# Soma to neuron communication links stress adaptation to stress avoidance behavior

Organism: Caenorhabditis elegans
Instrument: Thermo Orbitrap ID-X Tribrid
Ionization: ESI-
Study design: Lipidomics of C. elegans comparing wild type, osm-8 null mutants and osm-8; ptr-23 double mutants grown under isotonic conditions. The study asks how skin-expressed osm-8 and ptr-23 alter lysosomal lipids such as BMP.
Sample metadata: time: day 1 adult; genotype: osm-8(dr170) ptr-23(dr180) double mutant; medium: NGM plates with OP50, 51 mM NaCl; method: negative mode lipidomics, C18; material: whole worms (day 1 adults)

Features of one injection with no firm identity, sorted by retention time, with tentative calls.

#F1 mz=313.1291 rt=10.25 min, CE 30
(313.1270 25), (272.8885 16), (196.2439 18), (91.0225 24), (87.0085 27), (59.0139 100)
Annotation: Tentative composition C15H21O7-. The spectrum may be mixed.
Peak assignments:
- 313.1270 C15H21O7- (precursor)
- 87.0085 C3H3O3-
- 59.0139 C2H3O2-

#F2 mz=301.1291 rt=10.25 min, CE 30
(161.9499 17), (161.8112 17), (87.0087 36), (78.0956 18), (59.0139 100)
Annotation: Tentative composition C14H21O7-. The spectrum may be mixed.
Peak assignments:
- 87.0087 C3H3O3-
- 59.0139 C2H3O2-

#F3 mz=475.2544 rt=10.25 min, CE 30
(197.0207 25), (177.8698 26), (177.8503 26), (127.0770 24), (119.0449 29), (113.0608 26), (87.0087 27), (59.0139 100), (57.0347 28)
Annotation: Tentative composition C23H39O10-. This scan alone may not settle the call.
Peak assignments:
- 127.0770 C7H11O2-
- 113.0608 C6H9O2-
- 87.0087 C3H3O3-
- 59.0139 C2H3O2-
- 57.0347 C3H5O-

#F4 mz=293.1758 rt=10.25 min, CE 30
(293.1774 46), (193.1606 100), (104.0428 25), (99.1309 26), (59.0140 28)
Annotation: Tentative composition C17H25O4-.
Peak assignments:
- 293.1774 C17H25O4- (precursor)
- 193.1606 C13H21O-
- 59.0140 C2H3O2-

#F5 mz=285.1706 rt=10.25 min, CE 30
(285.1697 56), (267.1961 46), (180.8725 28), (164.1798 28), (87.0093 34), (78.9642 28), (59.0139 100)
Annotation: Tentative composition C15H25O5-. This scan alone may not settle the call. The spectrum may be mixed.
Peak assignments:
- 285.1697 C15H25O5- (precursor)
- 87.0093 C3H3O3-
- 59.0139 C2H3O2-

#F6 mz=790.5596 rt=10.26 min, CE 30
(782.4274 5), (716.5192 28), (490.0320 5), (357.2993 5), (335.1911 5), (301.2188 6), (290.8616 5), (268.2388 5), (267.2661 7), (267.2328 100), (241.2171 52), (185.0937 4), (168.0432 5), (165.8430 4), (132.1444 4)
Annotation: The ion is C42H81NO10P-. Likely class: Glycerophospholipids. This scan alone may not settle the call.
Peak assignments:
- 267.2328 C17H31O2-
- 241.2171 C15H29O2-
- 168.0432 C4H11NO4P-

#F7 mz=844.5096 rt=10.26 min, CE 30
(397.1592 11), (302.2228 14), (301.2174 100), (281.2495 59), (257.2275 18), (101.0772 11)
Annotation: Tentative composition C45H76NNaO10P-. This ion alone may not settle the call.
Peak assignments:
- 397.1592 C30H21O-
- 301.2174 C20H29O2-
- 281.2495 C18H33O2-
- 257.2275 C19H29-

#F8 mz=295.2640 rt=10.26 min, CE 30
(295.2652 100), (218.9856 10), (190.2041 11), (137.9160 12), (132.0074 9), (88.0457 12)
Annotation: Tentative composition C19H35O2-. This scan alone may not settle the call.
